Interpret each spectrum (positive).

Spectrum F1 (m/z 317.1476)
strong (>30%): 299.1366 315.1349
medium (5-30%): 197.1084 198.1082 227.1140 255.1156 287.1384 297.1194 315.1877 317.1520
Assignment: Ion formula probably C17H21N2O4+. Confidence 0.53. Elutes at 5.8 min.
Annotated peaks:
  227.1140 C11H17NO4+•
  287.1384 C16H19N2O3+ loss of CH2O
  299.1366 C17H19N2O3+ loss of H2O

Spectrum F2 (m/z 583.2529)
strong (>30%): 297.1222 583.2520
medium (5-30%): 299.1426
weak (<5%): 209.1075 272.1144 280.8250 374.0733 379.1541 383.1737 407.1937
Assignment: C33H35N4O6+; most likely C33H34N4O6 as [M+H]+. No structure assigned. Confidence 0.76. Elutes at 6.7 min.
Annotated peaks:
  272.1144 C18H14N3+
  297.1222 C17H17N2O3+
  299.1426 C22H19O+
  374.0733 C20H12N3O5+
  379.1541 C24H19N4O+
  407.1937 C24H27N2O4+ loss of C9H8N2O2
  583.2520 C33H35N4O6+ (precursor)
Possible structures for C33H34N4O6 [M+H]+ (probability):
  C=CC1=C(C)C(=O)NC1=Cc1[nH]c(Cc2[nH]c3c(c2CCC(=O)O)C(C)C2=C(C=C)C(=O)NC2=C3)c(CCC(=O)O)c1C: 0.15
  not listed: 0.85

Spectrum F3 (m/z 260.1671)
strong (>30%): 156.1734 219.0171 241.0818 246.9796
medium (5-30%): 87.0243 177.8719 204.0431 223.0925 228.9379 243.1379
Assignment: By mass alone: 156.1734 C10H22N+. Elutes at 6.6 min.

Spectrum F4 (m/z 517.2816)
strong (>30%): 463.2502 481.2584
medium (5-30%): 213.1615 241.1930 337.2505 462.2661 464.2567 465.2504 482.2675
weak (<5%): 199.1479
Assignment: C26H45O8S+; most likely C26H44O8S as [M+H]+. No structure assigned. Confidence 0.89. Elutes at 6.3 min.
Annotated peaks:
  199.1479 C15H19+
  213.1615 C16H21+
  241.1930 C18H25+
  337.2505 C24H33O+ loss of C2H12O7S
  463.2502 C26H39O5S+ loss of 3 H2O
  464.2567 C26H40O5S+•
  465.2504 C22H41O8S+ loss of C4H4
  481.2584 C26H41O6S+ loss of 2 H2O
  482.2675 C26H42O6S+•
Possible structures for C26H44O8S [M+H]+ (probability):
  CC(CCC(=O)OCCS(=O)(=O)O)C1CCC2C3C(O)CC4CC(O)CCC4(C)C3CC(O)C12C: 0.61
  not listed: 0.39

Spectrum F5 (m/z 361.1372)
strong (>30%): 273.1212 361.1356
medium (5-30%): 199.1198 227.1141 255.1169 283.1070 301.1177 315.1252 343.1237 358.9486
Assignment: Ion formula probably C18H21N2O6+. Elutes at 4.8 min.

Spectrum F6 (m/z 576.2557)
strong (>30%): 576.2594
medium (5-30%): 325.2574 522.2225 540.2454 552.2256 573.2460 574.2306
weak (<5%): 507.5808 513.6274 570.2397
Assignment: Neutral losses: 3 H2O to 522.2225. Elutes at 5.5 min.

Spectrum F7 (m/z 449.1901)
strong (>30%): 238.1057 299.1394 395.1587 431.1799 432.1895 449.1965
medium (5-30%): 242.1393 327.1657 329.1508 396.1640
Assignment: Neutral losses: H2O to 431.1799, 3 H2O to 395.1587. Elutes at 5.5 min.

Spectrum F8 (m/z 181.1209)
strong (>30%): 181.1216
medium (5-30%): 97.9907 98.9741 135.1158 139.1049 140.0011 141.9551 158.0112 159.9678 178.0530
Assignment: Neutral losses: CH2O2 to 135.1158. By mass alone: 135.1158 C10H15+. Elutes at 6.1 min.

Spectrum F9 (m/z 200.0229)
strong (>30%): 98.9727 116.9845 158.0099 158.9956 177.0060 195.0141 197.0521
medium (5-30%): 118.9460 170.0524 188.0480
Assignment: Reads as calcium adduct ion (CaC6H10NO4+). This scan alone may not settle the call. Confidence 0.95. Elutes at 4.6 min.

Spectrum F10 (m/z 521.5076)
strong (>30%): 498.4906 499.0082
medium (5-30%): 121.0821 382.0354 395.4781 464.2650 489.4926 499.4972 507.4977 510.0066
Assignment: No confident match or formula. Elutes at 5.5 min.

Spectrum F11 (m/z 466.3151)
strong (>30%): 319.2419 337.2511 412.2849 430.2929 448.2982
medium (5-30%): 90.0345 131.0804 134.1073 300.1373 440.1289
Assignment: [M+H]+ of C26H43NO6; a weak lead is glycocholic acid, CC(CCC(=O)NCC(=O)O)C1CCC2C3C(O)CC4CC(O)CCC4(C)C3CC(O)C12C or something close to it. Elutes at 6.3 min.

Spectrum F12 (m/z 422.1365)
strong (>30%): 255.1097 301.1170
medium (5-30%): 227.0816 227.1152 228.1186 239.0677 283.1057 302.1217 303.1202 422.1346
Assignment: C19H24N3O6S+; most likely C19H23N3O6S as [M+H]+. No structure assigned. Confidence 0.71. Elutes at 4.5 min.
Annotated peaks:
  227.0816 C10H15N2O2S+ loss of C9H9NO4
  227.1152 C14H15N2O+ loss of C5H9NO5S
  255.1097 C15H15N2O2+ loss of C4H9NO4S
  283.1057 C16H15N2O3+ loss of C3H9NO3S
  422.1346 C19H24N3O6S+ (precursor)

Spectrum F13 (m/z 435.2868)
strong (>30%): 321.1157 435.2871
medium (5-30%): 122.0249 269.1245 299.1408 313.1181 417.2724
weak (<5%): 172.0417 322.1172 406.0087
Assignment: Ion formula probably C27H40NaO3+. This ion alone may not settle the call. Elutes at 5.2 min.

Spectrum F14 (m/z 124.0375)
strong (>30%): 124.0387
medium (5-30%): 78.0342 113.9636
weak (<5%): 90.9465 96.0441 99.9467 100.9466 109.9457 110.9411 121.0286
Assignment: C6H6NO2+; most likely C6H5NO2 as [M+H]+. No structure assigned. Elutes at 4.7 min.

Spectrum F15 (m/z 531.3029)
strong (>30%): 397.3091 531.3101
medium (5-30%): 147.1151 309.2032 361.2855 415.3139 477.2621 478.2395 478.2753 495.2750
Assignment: By mass alone: 147.1151 C11H15+. Elutes at 6.8 min.

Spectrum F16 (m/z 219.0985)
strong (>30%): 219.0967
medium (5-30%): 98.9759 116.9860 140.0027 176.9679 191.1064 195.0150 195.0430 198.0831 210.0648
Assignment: Composition C11H16NaO3+; not identified further. This ion alone may not settle the call. Elutes at 4.4 min.

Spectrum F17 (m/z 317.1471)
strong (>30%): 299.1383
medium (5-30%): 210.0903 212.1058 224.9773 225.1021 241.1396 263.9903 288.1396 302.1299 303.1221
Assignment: Ion formula probably C17H21N2O4+. This scan alone may not settle the call. Elutes at 4.9 min.

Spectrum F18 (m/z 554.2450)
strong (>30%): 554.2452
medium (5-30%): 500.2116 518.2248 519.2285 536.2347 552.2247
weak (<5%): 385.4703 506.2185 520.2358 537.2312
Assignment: Neutral losses: H2O to 536.2347, 3 H2O to 500.2116. Ranked ion formulas (unconfirmed): C27H37N3NaO8+ (score 0.21, explains 80%). Elutes at 5.4 min.

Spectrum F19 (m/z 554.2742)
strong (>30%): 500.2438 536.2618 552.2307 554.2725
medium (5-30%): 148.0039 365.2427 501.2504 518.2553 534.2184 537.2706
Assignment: C26H45NNaO8S+; most likely C26H45NO8S as [M+Na]+. No structure assigned. Confidence 0.81. Elutes at 5.5 min.
Annotated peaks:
  501.2504 C25H41O8S+ loss of CH4NNa
  536.2618 C26H43NNaO7S+ loss of H2O
  537.2706 C26H44NNaO7S+•
  554.2725 C26H45NNaO8S+ (precursor)
Possible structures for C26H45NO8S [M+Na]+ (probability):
  CC(CC(O)C(=O)NCCS(=O)(=O)O)C1CCC2C3C(O)CC4CC(O)CCC4(C)C3CC(O)C12C: 0.15
  CC(CC(O)C(=O)NCCS(=O)(=O)O)C1CCC2C3C(O)C(O)C4CC(O)CCC4(C)C3CCC12C (in silico): 0.04
  CC(CC(O)C(=O)NCCS(=O)(=O)O)C1CC(O)C2C3C(O)CC4CC(O)CCC4(C)C3CCC12C: 0.04
  not listed: 0.77

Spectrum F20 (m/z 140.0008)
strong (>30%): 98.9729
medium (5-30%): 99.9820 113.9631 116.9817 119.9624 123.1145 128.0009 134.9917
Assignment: Reads as inorganic or metal-containing ion. Confidence 0.80. Elutes at 6.2 min.

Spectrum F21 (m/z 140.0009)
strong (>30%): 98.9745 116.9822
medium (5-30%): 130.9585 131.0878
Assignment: Reads as inorganic or metal-containing ion. Confidence 0.80. Elutes at 5.7 min.

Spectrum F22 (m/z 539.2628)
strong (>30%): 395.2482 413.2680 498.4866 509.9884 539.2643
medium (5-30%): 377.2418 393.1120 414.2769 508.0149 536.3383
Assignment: Composition C26H44NaO8S+; not identified further. This ion alone may not settle the call. Elutes at 6.3 min.

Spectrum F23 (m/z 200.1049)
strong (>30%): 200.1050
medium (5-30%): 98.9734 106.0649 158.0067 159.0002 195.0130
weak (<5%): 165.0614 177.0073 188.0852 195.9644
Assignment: By mass alone: 106.0649 C7H8N+. Elutes at 6.6 min.

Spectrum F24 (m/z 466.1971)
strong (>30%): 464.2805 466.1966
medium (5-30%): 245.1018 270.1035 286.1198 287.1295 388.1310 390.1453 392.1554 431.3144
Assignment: Ion formula probably C25H28N3O6+. This scan alone may not settle the call. Elutes at 6.1 min.

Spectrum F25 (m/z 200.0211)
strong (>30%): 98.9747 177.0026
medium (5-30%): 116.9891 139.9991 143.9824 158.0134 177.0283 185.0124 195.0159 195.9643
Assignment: Reads as calcium adduct ion (CaC6H10NO4+). Confidence 0.97. Elutes at 6.1 min.

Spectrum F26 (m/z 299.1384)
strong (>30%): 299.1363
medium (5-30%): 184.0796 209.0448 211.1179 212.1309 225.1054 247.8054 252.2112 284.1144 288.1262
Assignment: Ion formula probably C17H19N2O3+. This scan alone may not settle the call. Elutes at 5.3 min.

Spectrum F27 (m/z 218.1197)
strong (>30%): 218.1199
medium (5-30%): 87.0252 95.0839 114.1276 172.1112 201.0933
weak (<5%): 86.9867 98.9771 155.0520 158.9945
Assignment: Ion formula probably C10H20NO2S+. Elutes at 4.9 min.

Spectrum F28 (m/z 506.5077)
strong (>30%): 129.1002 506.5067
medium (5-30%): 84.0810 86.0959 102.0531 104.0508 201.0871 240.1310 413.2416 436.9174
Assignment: By mass alone: 102.0531 C4H8NO2+, 86.0959 C5H12N+, 84.0810 C5H10N+. Commonly read as 86.0959 (leucine or isoleucine immonium), 84.0810 (lysine or pipecolate immonium), though other structures fit. Elutes at 4.5 min.

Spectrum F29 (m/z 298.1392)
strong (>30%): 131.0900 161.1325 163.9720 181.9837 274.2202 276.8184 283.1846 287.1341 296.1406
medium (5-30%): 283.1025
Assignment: No confident match or formula. Elutes at 5.4 min.

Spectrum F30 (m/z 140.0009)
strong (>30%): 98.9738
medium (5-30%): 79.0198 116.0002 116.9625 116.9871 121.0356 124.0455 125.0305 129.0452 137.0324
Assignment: Ranked ion formulas (unconfirmed): C5H3ClN3+ (score 0.28, explains 35%). Elutes at 4.8 min.

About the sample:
Species: Mus musculus
Mass spectrometer: Bruker impact HD (Q-TOF)
Preparation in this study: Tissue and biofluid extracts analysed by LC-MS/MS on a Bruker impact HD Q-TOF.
This injection: time: embryonic day 17.5
Dataset: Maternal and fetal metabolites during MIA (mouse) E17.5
